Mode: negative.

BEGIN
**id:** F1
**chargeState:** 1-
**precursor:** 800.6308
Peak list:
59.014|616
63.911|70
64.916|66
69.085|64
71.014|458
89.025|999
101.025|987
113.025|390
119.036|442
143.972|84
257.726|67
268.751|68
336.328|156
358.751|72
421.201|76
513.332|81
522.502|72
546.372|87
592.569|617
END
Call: Tentative composition C45H86NO10-. (p = 0.62). Observed at 22.5 min. Energy setting: 30.
Fragment ions: m/z 59.014 C2H3O2-; m/z 71.014 C3H3O2-; m/z 89.025 C3H5O3-; m/z 101.025 C4H5O3-; m/z 113.025 C5H5O3-; m/z 119.036 C4H7O4-; m/z 336.328 C22H42NO-; m/z 592.569 C38H74NO3-

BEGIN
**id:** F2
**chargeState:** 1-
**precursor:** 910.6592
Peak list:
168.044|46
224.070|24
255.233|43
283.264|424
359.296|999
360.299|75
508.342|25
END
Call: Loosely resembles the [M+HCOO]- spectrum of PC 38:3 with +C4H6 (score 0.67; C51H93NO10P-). Observed at 22.5 min. Energy setting: 30.

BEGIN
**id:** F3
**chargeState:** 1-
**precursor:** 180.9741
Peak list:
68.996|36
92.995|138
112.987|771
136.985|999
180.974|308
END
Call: Likely inorganic or metal-containing ion. (p = 0.80). Observed at 22.5 min. Energy setting: 30.

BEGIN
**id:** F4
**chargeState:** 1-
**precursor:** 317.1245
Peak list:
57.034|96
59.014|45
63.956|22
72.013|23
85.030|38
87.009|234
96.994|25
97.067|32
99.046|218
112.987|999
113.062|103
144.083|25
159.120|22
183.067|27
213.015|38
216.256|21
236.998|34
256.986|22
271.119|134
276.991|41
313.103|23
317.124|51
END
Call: Ion formula C14H21O8-; adduct and structure open. This scan alone may not settle the call. Observed at 22.5 min. Energy setting: 30.

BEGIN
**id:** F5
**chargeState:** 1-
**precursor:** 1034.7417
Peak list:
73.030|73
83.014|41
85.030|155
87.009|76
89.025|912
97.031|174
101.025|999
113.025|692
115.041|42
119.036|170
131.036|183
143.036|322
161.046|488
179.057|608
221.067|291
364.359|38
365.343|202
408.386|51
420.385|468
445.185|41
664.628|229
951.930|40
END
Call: Fragments with one fitting formula: 89.025 C3H5O3-, 87.009 C3H3O3-, 85.030 C4H5O2-, 73.030 C3H5O2-. Commonly read as 89.025 (lactate), though other structures fit. Observed at 22.6 min. Energy setting: 30.

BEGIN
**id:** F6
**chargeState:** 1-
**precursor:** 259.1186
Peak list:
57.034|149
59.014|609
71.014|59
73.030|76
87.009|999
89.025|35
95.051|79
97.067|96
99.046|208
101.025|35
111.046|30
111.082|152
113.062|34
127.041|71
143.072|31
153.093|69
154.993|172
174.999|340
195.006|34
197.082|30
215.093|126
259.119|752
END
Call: Tentative composition C12H19O6-. (p = 0.82). Observed at 22.6 min. Energy setting: 30.
Fragment ions: m/z 57.034 C3H5O-; m/z 59.014 C2H3O2-; m/z 71.014 C3H3O2-; m/z 73.030 C3H5O2-; m/z 87.009 C3H3O3-; m/z 95.051 C6H7O-; m/z 97.067 C6H9O-; m/z 99.046 C5H7O2-; m/z 111.082 C7H11O-; m/z 127.041 C6H7O3-; m/z 153.093 C9H13O2-; m/z 215.093 C10H15O5- (loss of C2H4O); m/z 259.119 precursor

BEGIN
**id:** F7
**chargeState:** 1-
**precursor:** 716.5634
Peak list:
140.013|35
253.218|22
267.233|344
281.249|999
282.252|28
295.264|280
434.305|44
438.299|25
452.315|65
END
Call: C40H79NO7P-; most likely C40H80NO7P as [M-H]-. No structure assigned. Class: Glycerophospholipids. (p = 0.87). Observed at 22.6 min. Energy setting: 30.
Fragment ions: m/z 267.233 C17H31O2-; m/z 281.249 C18H33O2-; m/z 295.264 C19H35O2-; m/z 434.305 C22H45NO5P-; m/z 452.315 C22H47NO6P-

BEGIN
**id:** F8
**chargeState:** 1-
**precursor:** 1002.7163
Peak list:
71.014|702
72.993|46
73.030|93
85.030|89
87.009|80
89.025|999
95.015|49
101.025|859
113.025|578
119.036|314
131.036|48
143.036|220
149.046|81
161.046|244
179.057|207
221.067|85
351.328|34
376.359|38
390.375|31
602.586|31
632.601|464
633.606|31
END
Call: Fragments with one fitting formula: 89.025 C3H5O3-, 87.009 C3H3O3-, 85.030 C4H5O2-, 73.030 C3H5O2-, 71.014 C3H3O2-. Commonly read as 89.025 (lactate), though other structures fit. Observed at 22.6 min. Energy setting: 30.

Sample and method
Organism: Homo sapiens
MS platform: Thermo Q Exactive Orbitrap
Strain: MiaPaCa-2
Material: pancreatic cancer cells
Extract: methanol/MTBE/water lipid extraction (upper MTBE phase)
Sample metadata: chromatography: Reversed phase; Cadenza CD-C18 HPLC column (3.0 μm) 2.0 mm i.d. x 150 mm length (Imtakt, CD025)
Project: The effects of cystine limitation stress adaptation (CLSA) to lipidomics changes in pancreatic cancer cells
